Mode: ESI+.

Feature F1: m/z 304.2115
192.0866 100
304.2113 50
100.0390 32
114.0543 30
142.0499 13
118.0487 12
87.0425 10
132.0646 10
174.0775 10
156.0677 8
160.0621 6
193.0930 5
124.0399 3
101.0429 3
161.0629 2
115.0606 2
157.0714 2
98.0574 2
Ion C15H30NO5+, likely [M+H]+ of C15H29NO5; structure open. Confidence 0.82. Observed at 4.0 min.
Peak assignments: 100.0390 C4H6NO2+; 114.0543 C5H8NO2+; 118.0487 C4H8NO3+; 132.0646 C5H10NO3+; 142.0499 C6H8NO3+; 192.0866 C7H14NO5+; 304.2113 C15H30NO5+ (precursor)

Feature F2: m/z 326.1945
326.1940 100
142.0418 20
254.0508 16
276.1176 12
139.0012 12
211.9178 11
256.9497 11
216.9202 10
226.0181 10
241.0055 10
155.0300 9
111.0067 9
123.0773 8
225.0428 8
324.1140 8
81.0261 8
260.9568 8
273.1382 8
Ion formula C15H29NNaO5+; adduct and structure open. Another ion of the same compound would help confirm this. Observed at 4.0 min.

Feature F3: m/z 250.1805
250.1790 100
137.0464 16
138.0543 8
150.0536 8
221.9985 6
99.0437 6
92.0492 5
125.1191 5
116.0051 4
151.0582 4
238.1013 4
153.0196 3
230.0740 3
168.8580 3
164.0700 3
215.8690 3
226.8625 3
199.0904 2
Ion formula probably C15H24NO2+. Confidence 0.89. Observed at 4.1 min.
Peak assignments: 92.0492 C6H6N+; 99.0437 C5H7O2+; 137.0464 C7H7NO2+•; 138.0543 C7H8NO2+; 150.0536 C8H8NO2+; 164.0700 C9H10NO2+ (loss of C6H14); 250.1790 C15H24NO2+ (precursor)
Ranked candidates for C15H23NO2 [M+H]+: 0.13 6-nonylpyridine-3-carboxylic acid, CCCCCCCCCc1ccc(C(=O)O)cn1; 0.12 4-(octylamino)benzoic acid, CCCCCCCCNc1ccc(C(=O)O)cc1; 0.75 something else

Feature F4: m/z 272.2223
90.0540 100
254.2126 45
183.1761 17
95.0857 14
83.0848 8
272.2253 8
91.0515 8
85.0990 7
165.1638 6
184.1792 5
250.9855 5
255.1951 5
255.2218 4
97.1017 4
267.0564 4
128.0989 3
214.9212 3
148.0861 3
Ion C15H30NO3+, likely [M+H]+ of C15H29NO3; structure open. Confidence 0.94. Observed at 4.2 min.
Peak assignments: 83.0848 C6H11+; 90.0540 C3H8NO2+; 95.0857 C7H11+; 165.1638 C12H21+; 254.2126 C15H28NO2+ (loss of H2O); 255.1951 C15H27O3+ (loss of NH3)
Ranked candidates for C15H29NO3 [M+H]+: 0.20 2-(dodecanoylamino)propanoic acid, CCCCCCCCCCCC(=O)NC(C)C(=O)O; 0.11 3-(dodecanoylamino)propanoic acid, CCCCCCCCCCCC(=O)NCCC(=O)O; 0.03 N-Dodecanoyl-N-methylglycine, CCCCCCCCCCCC(=O)N(C)CC(=O)O; 0.66 something else

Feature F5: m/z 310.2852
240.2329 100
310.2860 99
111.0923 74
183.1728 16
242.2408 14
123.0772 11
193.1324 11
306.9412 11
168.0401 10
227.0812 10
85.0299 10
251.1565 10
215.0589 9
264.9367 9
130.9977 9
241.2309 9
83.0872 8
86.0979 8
By mass alone: 111.0923 C6H11N2+. Ranked ion formulas (unconfirmed): C18H36N3O+ 0.10. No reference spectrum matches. Observed at 4.3 min.

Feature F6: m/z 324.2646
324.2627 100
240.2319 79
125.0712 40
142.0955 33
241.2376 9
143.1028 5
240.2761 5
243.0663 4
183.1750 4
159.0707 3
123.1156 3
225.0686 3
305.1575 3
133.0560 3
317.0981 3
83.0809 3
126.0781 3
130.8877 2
Ion C18H34N3O2+, likely [M+H]+ of C18H33N3O2; structure open. Confidence 0.79. Observed at 4.3 min.
Peak assignments: 123.1156 C9H15+; 125.0712 C6H9N2O+; 183.1750 C12H23O+; 240.2319 C15H30NO+ (loss of C3H4N2O); 324.2627 C18H34N3O2+ (precursor)

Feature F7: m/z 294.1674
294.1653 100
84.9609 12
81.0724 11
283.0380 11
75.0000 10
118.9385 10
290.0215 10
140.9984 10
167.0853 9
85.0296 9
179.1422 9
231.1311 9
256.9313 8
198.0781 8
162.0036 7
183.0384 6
Ion formula probably C14H25NNaO4+. Another ion of the same compound would help confirm this. Observed at 4.3 min.

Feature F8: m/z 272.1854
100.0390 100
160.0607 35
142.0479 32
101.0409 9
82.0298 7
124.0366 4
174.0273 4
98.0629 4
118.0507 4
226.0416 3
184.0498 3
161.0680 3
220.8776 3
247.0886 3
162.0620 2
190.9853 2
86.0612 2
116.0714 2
Ion formula C14H26NO4+; adduct and structure open. This scan alone may not settle the call. Confidence 0.95. Observed at 4.3 min.
Peak assignments: 100.0390 C4H6NO2+; 160.0607 C6H10NO4+

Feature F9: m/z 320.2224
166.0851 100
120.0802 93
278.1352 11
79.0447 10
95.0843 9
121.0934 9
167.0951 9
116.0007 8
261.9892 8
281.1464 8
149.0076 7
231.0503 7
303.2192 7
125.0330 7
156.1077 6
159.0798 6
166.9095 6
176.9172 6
Likely Phe-C10:0, CCCCCCCCCC(=O)NC(Cc1ccccc1)C(=O)O or a close isomer (C19H29NO3, [M+H]+). Class: Carboxylic acids and derivatives. Confidence 0.75. Observed at 4.5 min.
Peak assignments: 95.0843 C7H11+; 120.0802 C8H10N+; 159.0798 C11H11O+; 166.0851 C9H12NO2+
Ranked candidates for C19H29NO3 [M+H]+: 0.43 Phe-C10:0, CCCCCCCCCC(=O)NC(Cc1ccccc1)C(=O)O; 0.04 2-(3,7-dimethyloctanoylamino)-3-phenylpropanoic acid, CC(C)CCCC(C)CC(=O)NC(Cc1ccccc1)C(=O)O; 0.53 something else

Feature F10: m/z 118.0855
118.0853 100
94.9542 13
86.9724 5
Ion formula probably C5H12NO2+. This scan alone may not settle the call. Observed at 4.6 min.

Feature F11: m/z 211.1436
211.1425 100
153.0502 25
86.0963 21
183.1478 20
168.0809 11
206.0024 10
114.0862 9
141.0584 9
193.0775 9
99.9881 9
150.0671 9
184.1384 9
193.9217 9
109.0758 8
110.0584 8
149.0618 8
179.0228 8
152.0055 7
Ion C11H19N2O2+, likely [M+H]+ of C11H18N2O2; structure open. Observed at 4.6 min.

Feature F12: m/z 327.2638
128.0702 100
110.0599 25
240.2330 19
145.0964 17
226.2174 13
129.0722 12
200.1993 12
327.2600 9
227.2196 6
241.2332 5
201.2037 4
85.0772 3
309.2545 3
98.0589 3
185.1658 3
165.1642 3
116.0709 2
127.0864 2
Ion C18H35N2O3+, likely [M+H]+ of C18H34N2O3; structure open. This scan alone may not settle the call. Confidence 0.77. Observed at 4.6 min.
Peak assignments: 110.0599 C6H8NO+; 128.0702 C6H10NO2+; 145.0964 C6H13N2O2+; 200.1993 C12H26NO+; 226.2174 C14H28NO+; 240.2330 C15H30NO+ (loss of C3H5NO2); 327.2600 C18H35N2O3+ (precursor)

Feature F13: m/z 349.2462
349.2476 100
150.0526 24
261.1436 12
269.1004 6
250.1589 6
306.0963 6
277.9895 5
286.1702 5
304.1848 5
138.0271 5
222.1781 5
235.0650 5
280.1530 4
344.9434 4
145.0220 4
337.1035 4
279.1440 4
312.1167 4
Ion formula probably C18H34N2NaO3+. Another ion of the same compound would help confirm this. Observed at 4.6 min.

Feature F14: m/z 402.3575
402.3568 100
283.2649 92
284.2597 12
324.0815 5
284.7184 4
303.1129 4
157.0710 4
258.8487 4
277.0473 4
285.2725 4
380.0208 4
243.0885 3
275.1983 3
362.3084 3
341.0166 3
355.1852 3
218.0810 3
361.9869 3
Ion formula probably C23H48NO4+. Observed at 4.7 min.

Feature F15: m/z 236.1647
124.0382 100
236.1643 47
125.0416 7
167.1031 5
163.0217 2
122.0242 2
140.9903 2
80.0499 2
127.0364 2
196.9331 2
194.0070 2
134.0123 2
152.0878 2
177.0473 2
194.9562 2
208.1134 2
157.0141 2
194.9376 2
Ion C14H22NO2+, likely [M+H]+ of C14H21NO2; structure open. This scan alone may not settle the call. Confidence 0.92. Observed at 4.8 min.
Peak assignments: 124.0382 C6H6NO2+; 236.1643 C14H22NO2+ (precursor)
Ranked candidates for C14H21NO2 [M+H]+: 0.11 octan-2-yl pyridine-4-carboxylate, CCCCCCC(C)OC(=O)c1ccncc1; 0.89 something else

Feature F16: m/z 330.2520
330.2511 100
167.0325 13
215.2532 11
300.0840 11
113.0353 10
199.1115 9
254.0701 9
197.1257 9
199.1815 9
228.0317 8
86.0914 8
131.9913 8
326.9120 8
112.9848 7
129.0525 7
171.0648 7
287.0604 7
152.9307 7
Ion formula C18H33N3NaO+; adduct and structure open. Another ion of the same compound would help confirm this. Observed at 4.9 min.

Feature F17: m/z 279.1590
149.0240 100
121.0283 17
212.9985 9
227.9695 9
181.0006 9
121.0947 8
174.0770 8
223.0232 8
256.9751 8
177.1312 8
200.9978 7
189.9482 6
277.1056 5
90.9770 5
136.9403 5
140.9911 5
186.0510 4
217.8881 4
Ion C16H23O4+, likely [M+H]+ of C16H22O4; structure open. Confidence 0.87. Observed at 5.0 min.
Peak assignments: 121.0283 C7H5O2+; 149.0240 C8H5O3+
Ranked candidates for C16H22O4 [M+H]+: 0.05 Dibutyl phthalate, CCCCOC(=O)c1ccccc1C(=O)OCCCC; 0.03 Octyl hydrogen phthalate, CCCCCCCCOC(=O)c1ccccc1C(=O)O; 0.03 2-O-pentyl 1-O-propyl benzene-1,2-dicarboxylate, CCCCCOC(=O)c1ccccc1C(=O)OCCC (in silico); 0.89 something else

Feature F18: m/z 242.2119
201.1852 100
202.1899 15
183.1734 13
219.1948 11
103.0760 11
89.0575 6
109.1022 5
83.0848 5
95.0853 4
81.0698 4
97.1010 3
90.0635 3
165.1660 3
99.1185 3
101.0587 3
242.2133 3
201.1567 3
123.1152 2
Ion formula probably C14H28NO2+. Confidence 0.87. Observed at 5.1 min.
Peak assignments: 81.0698 C6H9+; 83.0848 C6H11+; 95.0853 C7H11+; 103.0760 C5H11O2+; 183.1734 C12H23O+ (loss of C2H5NO); 201.1852 C12H25O2+ (loss of C2H3N); 242.2133 C14H28NO2+ (precursor)

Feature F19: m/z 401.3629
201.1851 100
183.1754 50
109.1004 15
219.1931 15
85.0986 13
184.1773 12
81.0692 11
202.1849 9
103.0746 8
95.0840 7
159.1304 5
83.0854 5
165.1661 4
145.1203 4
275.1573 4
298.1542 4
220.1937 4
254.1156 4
Ion formula C24H49O4+; adduct and structure open. This scan alone may not settle the call. Confidence 0.95. Observed at 5.1 min.
Peak assignments: 81.0692 C6H9+; 83.0854 C6H11+; 103.0746 C5H11O2+; 109.1004 C8H13+; 201.1851 C12H25O2+

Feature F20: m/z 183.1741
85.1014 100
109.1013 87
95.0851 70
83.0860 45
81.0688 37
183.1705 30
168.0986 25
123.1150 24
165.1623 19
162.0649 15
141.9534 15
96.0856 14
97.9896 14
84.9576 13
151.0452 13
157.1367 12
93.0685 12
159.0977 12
Ion C12H23O+, likely [M+H]+ of C12H22O; structure open. This scan alone may not settle the call. Confidence 0.85. Observed at 5.1 min.
Peak assignments: 81.0688 C6H9+; 83.0860 C6H11+; 85.1014 C6H13+ (loss of C6H10O); 93.0685 C7H9+ (loss of C5H14O); 95.0851 C7H11+ (loss of C5H12O); 109.1013 C8H13+ (loss of C4H10O); 165.1623 C12H21+ (loss of H2O)
Ranked candidates for C12H22O [M+H]+: 0.22 Geosmin, CC1CCCC2(C)CCCCC12O; 0.05 1,4a-dimethyl-2,3,4,5,6,7,8,8a-octahydro-1H-naphthalen-2-ol, CC1C(O)CCC2(C)CCCCC12; 0.73 something else

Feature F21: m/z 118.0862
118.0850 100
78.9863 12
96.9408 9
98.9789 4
Ion formula C5H12NO2+; adduct and structure open. Observed at 5.1 min.

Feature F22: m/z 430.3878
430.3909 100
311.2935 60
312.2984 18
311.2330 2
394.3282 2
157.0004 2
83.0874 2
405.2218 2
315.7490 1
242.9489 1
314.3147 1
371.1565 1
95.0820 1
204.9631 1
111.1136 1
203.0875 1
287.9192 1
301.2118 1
Ion formula C25H52NO4+; adduct and structure open. This scan alone may not settle the call. Confidence 0.94. Observed at 5.3 min.
Peak assignments: 311.2935 C20H39O2+; 430.3909 C25H52NO4+ (precursor)
Ranked candidates for C25H52NO4 [M]+: 0.32 bis(2-hydroxyethyl)-methyl-(2-octadecanoyloxyethyl)azanium, CCCCCCCCCCCCCCCCCC(=O)OCC[N+](C)(CCO)CCO; 0.68 something else

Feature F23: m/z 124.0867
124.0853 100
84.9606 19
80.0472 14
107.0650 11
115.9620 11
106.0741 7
Ion C6H10N3+, likely [M+H]+ of C6H9N3; structure open. Observed at 5.4 min.

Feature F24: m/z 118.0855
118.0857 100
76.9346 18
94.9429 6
Ion formula C5H12NO2+; adduct and structure open. This scan alone may not settle the call. Observed at 5.7 min.

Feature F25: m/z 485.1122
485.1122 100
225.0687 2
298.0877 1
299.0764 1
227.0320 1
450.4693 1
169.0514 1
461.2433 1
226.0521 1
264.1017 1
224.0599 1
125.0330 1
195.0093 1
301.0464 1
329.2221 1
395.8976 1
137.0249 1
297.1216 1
Ion formula probably C23H21F3N2NaO3S+. Another ion of the same compound would help confirm this. Confidence 0.66. Observed at 5.9 min.
Peak assignments: 226.0521 C10H12NO3S+; 485.1122 C23H21F3N2NaO3S+ (precursor)

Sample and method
Species named by the depositors: Homo sapiens
Acquired on: maXis
Extract: SPE, 100% methanol elution
Medium: tryptic soy broth
Material: culture supernatant
Method: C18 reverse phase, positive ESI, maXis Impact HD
Setting: anaerobic
Strain: Peptoniphilus lacrimalis DNF00528
Title: HMP cultures full set
MassIVE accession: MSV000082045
